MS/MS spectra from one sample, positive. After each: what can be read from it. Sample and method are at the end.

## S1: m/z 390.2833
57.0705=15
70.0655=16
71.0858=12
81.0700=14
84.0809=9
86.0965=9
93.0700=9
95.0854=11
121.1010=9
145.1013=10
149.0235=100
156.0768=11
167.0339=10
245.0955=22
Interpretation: Tentative composition C20H40NO6+. A better scan would help confirm this. Observed at 2.9 min.
Peak formulas, by exact mass: 57.0705 = C4H9+; 71.0858 = C5H11+; 81.0700 = C6H9+; 93.0700 = C7H9+; 95.0854 = C7H11+; 145.1013 = C11H13+; 149.0235 = C8H5O3+; 167.0339 = C8H7O4+

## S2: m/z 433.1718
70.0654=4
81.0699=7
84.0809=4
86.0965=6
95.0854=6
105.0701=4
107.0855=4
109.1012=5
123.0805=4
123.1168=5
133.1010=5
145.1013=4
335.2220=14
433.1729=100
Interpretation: Ion formula C23H26N2NaO5+; adduct and structure open. Another ion of the same compound would help confirm this. Observed at 3.1 min.
Peak formulas, by exact mass: 70.0654 = C4H8N+; 81.0699 = C6H9+; 84.0809 = C5H10N+; 86.0965 = C5H12N+; 95.0854 = C7H11+; 105.0701 = C8H9+; 107.0855 = C8H11+; 109.1012 = C8H13+; 123.0805 = C8H11O+; 123.1168 = C9H15+; 133.1010 = C10H13+; 145.1013 = C11H13+; 433.1729 = precursor

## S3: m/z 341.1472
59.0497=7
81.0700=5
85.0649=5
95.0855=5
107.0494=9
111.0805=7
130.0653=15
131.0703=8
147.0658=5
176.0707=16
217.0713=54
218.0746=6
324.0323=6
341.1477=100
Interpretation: Tentative formulas, best first: C14H21N4O6+, score 0.10. By mass alone: 130.0653 C9H8N+, 107.0494 C7H7O+, 95.0855 C7H11+, 81.0700 C6H9+, 59.0497 C3H7O+. Observed at 3.0 min.

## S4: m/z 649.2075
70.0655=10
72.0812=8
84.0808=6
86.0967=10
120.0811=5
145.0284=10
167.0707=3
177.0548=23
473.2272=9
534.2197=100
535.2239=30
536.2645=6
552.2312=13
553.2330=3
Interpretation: By mass alone: 86.0967 C5H12N+, 84.0808 C5H10N+, 72.0812 C4H10N+, 70.0655 C4H8N+. Observed at 3.0 min.

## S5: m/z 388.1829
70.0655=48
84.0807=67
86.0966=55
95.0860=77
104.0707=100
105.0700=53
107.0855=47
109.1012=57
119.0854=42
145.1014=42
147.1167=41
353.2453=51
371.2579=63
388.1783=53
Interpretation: By mass alone: 147.1167 C11H15+, 145.1014 C11H13+, 119.0854 C9H11+, 109.1012 C8H13+, 107.0855 C8H11+, 105.0700 C8H9+, 104.0707 C4H10NO2+, 95.0860 C7H11+, 86.0966 C5H12N+, 84.0807 C5H10N+, 70.0655 C4H8N+. Observed at 2.9 min.

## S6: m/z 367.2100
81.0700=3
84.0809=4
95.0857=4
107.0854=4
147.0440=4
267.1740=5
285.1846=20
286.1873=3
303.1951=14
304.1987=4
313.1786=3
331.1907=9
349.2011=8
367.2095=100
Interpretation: Mass differences fit H2O to 349.2011, 2 H2O to 331.1907, 3 H2O to 313.1786, CH2O2 + H2O to 303.1951. By mass alone: 107.0854 C8H11+, 95.0857 C7H11+, 84.0809 C5H10N+, 81.0700 C6H9+. Observed at 2.9 min.

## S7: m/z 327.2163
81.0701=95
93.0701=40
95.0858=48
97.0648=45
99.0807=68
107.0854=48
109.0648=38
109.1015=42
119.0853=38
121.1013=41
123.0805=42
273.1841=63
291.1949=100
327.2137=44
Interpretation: Mass differences fit 2 H2O to 291.1949, 3 H2O to 273.1841. By mass alone: 119.0853 C9H11+, 109.1015 C8H13+, 107.0854 C8H11+, 99.0807 C6H11O+, 95.0858 C7H11+, 93.0701 C7H9+, 81.0701 C6H9+. Observed at 3.0 min.

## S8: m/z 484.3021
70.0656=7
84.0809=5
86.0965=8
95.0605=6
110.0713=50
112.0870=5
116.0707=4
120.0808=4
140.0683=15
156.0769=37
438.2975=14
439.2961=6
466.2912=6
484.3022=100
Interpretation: Likely formula C24H41N3O7 ([M+H]+, ion C24H42N3O7+). A better scan would help confirm this. Observed at 2.9 min.
Peak formulas, by exact mass: 70.0656 = C4H8N+; 84.0809 = C5H10N+; 86.0965 = C5H12N+; 95.0605 = C5H7N2+; 110.0713 = C5H8N3+; 112.0870 = C5H10N3+; 116.0707 = C5H10NO2+; 120.0808 = C8H10N+; 156.0769 = C6H10N3O2+; 438.2975 = C23H40N3O5+ (CH2O2 lost); 466.2912 = C24H40N3O6+ (H2O lost); 484.3022 = precursor

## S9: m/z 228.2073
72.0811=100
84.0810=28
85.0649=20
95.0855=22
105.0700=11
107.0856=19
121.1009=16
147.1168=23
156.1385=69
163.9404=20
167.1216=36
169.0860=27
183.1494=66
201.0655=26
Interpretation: Ion formula C12H26N3O+; adduct and structure open. A better scan would help confirm this. Observed at 2.9 min.
Peak formulas, by exact mass: 72.0811 = C4H10N+; 84.0810 = C5H10N+; 85.0649 = C5H9O+; 95.0855 = C7H11+; 105.0700 = C8H9+; 107.0856 = C8H11+; 156.1385 = C9H18NO+ (C3H8N2 lost); 183.1494 = C10H19N2O+ (C2H7N lost)

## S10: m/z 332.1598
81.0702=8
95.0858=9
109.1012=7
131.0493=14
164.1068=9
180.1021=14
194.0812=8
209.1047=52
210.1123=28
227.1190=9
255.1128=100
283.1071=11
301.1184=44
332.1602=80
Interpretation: Tentative composition C17H22N3O4+. A better scan would help confirm this. Observed at 3.0 min.
Ranked candidates for C17H18N2O4 [M+NH4]+: DMCM, CCc1c(C(=O)OC)ncc2[nH]c3cc(OC)c(OC)cc3c12: 0.26; other: 0.74
Peak formulas, by exact mass: 81.0702 = C6H9+; 95.0858 = C7H11+; 109.1012 = C8H13+; 131.0493 = C9H7O+; 164.1068 = C10H14NO+; 180.1021 = C10H14NO2+; 194.0812 = C10H12NO3+; 209.1047 = C11H15NO3+•; 210.1123 = C11H16NO3+; 227.1190 = C14H15N2O+; 255.1128 = C15H15N2O2+ (C2H7NO2 lost); 283.1071 = C16H15N2O3+ (CH7NO lost); 301.1184 = C16H17N2O4+ (CH5N lost); 332.1602 = precursor

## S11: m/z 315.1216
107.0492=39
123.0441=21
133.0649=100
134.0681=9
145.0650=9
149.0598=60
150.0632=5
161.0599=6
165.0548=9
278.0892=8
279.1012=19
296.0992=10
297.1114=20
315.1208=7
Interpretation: [M+H]+ of C18H18O5; a weak lead is 6-Hydroxyenterolactone, O=C1OCC(Cc2cccc(O)c2)C1Cc1cc(O)ccc1O or something close to it. Observed at 3.0 min.
Ranked candidates for C18H18O5 [M+H]+: 5-Hydroxyenterolactone, O=C1OCC(Cc2cccc(O)c2)C1Cc1cc(O)cc(O)c1: 0.26; 4'-Hydroxyenterolactone, O=C1OCC(Cc2ccc(O)c(O)c2)C1Cc1cccc(O)c1: 0.10; 4-Hydroxyenterolactone, O=C1OCC(Cc2cccc(O)c2)C1Cc1ccc(O)c(O)c1: 0.08; 6'-Hydroxyenterolactone, O=C1OCC(Cc2cc(O)ccc2O)C1Cc1cccc(O)c1: 0.04; 6-Hydroxyenterolactone, O=C1OCC(Cc2cccc(O)c2)C1Cc1cc(O)ccc1O: 0.04; other: 0.48
Peak formulas, by exact mass: 107.0492 = C7H7O+; 123.0441 = C7H7O2+; 133.0649 = C9H9O+; 145.0650 = C10H9O+; 149.0598 = C9H9O2+; 161.0599 = C10H9O2+; 165.0548 = C9H9O3+; 279.1012 = C18H15O3+ (2 H2O lost); 297.1114 = C18H17O4+ (H2O lost); 315.1208 = precursor

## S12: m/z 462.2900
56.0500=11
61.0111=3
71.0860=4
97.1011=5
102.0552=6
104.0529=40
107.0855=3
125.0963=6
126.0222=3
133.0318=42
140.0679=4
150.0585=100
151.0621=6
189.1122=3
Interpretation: Tentative composition C23H44NO6S+. Observed at 3.0 min.
Peak formulas, by exact mass: 56.0500 = C3H6N+; 97.1011 = C7H13+; 102.0552 = C4H8NO2+; 104.0529 = C4H10NS+; 125.0963 = C8H13O+; 133.0318 = C5H9O2S+; 150.0585 = C5H12NO2S+

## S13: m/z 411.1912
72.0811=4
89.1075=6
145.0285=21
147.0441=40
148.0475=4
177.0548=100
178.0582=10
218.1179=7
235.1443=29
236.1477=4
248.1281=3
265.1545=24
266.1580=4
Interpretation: Likely COc1cc(C=CC(=O)NCCCCNC(=O)C=Cc2ccc(O)cc2)ccc1O (C23H26N2O5, [M+H]+). Observed at 3.0 min.
Ranked candidates for C23H26N2O5 [M+H]+: COc1cc(C=CC(=O)NCCCCNC(=O)C=Cc2ccc(O)cc2)ccc1O: 0.72; Coumaroyl feruloylputrescine, COc1cc(C=CC(=O)N(CCCCN)C(=O)C=Cc2ccc(O)cc2)ccc1O: 0.04; other: 0.24
Peak formulas, by exact mass: 72.0811 = C4H10N+; 89.1075 = C4H13N2+; 145.0285 = C9H5O2+; 147.0441 = C9H7O2+ coumaroyl acylium; 177.0548 = C10H9O3+ feruloyl acylium; 218.1179 = C13H16NO2+; 235.1443 = C13H19N2O2+; 265.1545 = C14H21N2O3+

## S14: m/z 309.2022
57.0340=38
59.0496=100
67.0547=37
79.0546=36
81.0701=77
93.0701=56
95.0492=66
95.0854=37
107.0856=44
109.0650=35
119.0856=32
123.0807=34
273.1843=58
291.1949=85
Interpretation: By mass alone: 109.0650 C7H9O+, 107.0856 C8H11+, 95.0854 C7H11+, 93.0701 C7H9+, 81.0701 C6H9+, 79.0546 C6H7+, 67.0547 C5H7+, 59.0496 C3H7O+, 57.0340 C3H5O+. Observed at 2.9 min.

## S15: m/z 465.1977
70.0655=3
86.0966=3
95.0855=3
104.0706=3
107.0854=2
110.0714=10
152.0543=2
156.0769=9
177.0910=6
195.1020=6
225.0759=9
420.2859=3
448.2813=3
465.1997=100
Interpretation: Likely formula C24H30N2O6 ([M+Na]+, ion C24H30N2NaO6+). Another ion of the same compound would help confirm this. Observed at 3.0 min.
Peak formulas, by exact mass: 70.0655 = C4H8N+; 86.0966 = C5H12N+; 95.0855 = C7H11+; 104.0706 = C4H10NO2+; 107.0854 = C8H11+; 177.0910 = C11H13O2+; 195.1020 = C11H15O3+; 225.0759 = C11H13O5+; 465.1997 = precursor

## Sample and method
Organism or sample type: Mus musculus
Mass spectrometer: Q Exactive
Study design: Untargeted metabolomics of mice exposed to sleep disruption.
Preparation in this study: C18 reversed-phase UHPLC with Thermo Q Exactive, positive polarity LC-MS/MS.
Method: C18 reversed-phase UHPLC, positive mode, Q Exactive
Strain: C57BL/6N
Treatment: sleep disruption (group not specified)
Title: ONR MouseStudy
